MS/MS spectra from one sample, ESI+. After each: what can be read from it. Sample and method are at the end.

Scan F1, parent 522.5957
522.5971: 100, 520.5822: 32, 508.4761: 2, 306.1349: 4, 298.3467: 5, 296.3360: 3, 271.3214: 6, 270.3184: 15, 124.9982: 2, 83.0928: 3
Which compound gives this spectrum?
Tentative composition C36H76N+. It comes off at 321 s.

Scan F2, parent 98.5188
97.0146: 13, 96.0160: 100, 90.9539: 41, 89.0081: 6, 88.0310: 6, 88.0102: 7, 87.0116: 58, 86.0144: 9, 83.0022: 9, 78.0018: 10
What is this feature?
Formula: undetermined. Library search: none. It comes off at 548 s.

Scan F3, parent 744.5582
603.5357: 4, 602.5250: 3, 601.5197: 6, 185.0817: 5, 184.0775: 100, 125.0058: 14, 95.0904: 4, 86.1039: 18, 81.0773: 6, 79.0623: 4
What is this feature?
Tentative composition C41H79NO8P+. It comes off at 334 s.
Annotated peaks: 603.5357 C39H71O4+; 601.5197 C39H69O4+; 184.0775 C12H10NO+

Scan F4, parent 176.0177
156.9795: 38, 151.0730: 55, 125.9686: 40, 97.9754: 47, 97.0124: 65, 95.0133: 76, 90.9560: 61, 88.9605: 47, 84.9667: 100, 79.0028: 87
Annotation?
Formula: undetermined. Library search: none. It comes off at 619 s.

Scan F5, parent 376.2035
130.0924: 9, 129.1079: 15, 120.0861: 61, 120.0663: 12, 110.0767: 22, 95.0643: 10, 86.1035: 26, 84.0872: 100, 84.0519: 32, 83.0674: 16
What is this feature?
Formula: undetermined. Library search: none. It comes off at 134 s.

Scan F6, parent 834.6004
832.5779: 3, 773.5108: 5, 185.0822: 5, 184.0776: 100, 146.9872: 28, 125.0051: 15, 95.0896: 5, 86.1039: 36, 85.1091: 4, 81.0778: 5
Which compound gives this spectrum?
Likely formula C48H84NO8P ([M+H]+, ion C48H85NO8P+). Estimated probability 0.98. It comes off at 412 s.
Annotated peaks: 184.0776 C12H10NO+

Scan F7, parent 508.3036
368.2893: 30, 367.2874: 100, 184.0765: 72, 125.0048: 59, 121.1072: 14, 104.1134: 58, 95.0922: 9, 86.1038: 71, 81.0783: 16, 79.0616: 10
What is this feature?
The ion is C24H47NO8P+. It comes off at 190 s.

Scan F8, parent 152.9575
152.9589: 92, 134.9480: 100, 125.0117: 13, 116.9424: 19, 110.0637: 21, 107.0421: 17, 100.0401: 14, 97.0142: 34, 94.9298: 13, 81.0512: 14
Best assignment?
Neutral losses: H2O to 134.9480. Formula: undetermined. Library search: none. It comes off at 42 s.

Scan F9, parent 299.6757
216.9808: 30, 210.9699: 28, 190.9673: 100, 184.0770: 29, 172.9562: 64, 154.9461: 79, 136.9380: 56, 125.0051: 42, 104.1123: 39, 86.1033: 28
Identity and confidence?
Reads as inorganic or metal-containing ion. Estimated probability 0.80. It comes off at 195 s.

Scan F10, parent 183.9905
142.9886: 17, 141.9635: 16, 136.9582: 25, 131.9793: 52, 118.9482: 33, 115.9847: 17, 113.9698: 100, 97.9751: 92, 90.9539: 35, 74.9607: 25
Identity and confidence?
Reads as inorganic or metal-containing ion. Estimated probability 0.80. It comes off at 631 s.

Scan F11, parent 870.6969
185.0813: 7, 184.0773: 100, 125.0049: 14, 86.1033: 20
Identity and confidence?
Probably PC 42:2, C50H96NO8P, as [M+H]+. Estimated probability 0.81. It comes off at 349 s.
Annotated peaks: 184.0773 C12H10NO+

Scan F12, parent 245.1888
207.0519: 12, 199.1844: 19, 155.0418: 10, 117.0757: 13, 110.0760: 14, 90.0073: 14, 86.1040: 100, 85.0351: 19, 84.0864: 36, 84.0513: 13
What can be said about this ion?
Neutral losses: CH2O2 to 199.1844. Formula: undetermined. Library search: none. It comes off at 137 s.

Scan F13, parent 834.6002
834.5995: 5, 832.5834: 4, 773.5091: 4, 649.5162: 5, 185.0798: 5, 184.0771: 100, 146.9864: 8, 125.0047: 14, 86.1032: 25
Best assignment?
[M+H]+ of PC 40:6, C48H84NO8P. A better scan would help confirm this. Estimated probability 0.91. It comes off at 385 s.
Annotated peaks: 834.5995 C48H85NO8P+ precursor; 649.5162 C36H74O7P+; 184.0771 C12H10NO+

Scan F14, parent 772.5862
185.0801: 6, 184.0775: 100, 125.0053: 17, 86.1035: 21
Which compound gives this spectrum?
Likely formula C43H82NO8P ([M+H]+, ion C43H83NO8P+). Class: Glycerophospholipids. A better scan would help confirm this. Estimated probability 0.87. It comes off at 350 s.
Annotated peaks: 184.0775 C12H10NO+

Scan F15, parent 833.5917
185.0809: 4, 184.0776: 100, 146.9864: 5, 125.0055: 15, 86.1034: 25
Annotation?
Probably PC 40:7, C48H82NO8P, as [M+H]+. The selected precursor is its M+1 isotope peak. Estimated probability 0.72. It comes off at 328 s.

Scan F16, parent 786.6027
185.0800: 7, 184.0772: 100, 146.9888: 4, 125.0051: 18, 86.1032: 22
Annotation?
The ion is C44H85NO8P+. Class: Glycerophospholipids. A better scan would help confirm this. Estimated probability 0.97. It comes off at 517 s.
Annotated peaks: 184.0772 C12H10NO+

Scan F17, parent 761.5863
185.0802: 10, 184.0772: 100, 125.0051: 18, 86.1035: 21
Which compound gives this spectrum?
Tentative composition C41H82N2O8P+. Another ion of the same compound would help confirm this. Estimated probability 0.61. It comes off at 319 s.
Annotated peaks: 184.0772 C12H10NO+

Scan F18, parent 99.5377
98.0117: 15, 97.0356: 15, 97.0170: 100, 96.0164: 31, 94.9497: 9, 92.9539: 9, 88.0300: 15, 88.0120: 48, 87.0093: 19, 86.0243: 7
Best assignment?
Formula: undetermined. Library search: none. It comes off at 534 s.

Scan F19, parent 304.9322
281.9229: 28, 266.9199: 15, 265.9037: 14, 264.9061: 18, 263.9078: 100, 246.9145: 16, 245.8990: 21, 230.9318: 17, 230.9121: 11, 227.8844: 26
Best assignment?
Reads as inorganic or metal-containing ion. A better scan would help confirm this. Estimated probability 0.78. It comes off at 95 s.

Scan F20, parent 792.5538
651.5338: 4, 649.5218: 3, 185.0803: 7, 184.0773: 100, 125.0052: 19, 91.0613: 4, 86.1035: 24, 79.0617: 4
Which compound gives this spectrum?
Likely formula C45H78NO8P ([M+H]+, ion C45H79NO8P+). Class: Glycerophospholipids. A better scan would help confirm this. Estimated probability 0.89. It comes off at 348 s.
Annotated peaks: 184.0773 C12H10NO+

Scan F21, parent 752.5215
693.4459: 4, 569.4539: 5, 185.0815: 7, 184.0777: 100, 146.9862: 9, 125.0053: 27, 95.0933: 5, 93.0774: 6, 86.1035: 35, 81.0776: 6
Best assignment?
Probably PC 34:5, C42H74NO8P, as [M+H]+. Estimated probability 0.80. It comes off at 309 s.
Annotated peaks: 184.0777 C12H10NO+; 146.9862 C4H4O4P+

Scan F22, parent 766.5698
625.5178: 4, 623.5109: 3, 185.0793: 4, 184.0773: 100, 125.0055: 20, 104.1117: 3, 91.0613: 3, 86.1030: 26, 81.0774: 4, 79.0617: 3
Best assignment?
Tentative composition C44H81NO7P+. Class: Glycerophospholipids. A better scan would help confirm this. Estimated probability 0.84. It comes off at 345 s.
Annotated peaks: 184.0773 C12H10NO+

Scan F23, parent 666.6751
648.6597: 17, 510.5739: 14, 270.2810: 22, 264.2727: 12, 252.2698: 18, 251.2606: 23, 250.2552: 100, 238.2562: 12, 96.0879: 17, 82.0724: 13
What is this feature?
Candidate ion formulas, none certain: C43H88NO3+ (score 0.46, explains 41%). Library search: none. It comes off at 503 s.

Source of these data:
Species: Mus musculus
Mass spectrometer: impact
Extract: organic (dichloromethane:methanol 3:1)
Treatment: uninfected control
Time: 8 weeks post-infection
Material: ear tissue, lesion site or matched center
Data set: Leishmania major ear infection Apr 2017
MassIVE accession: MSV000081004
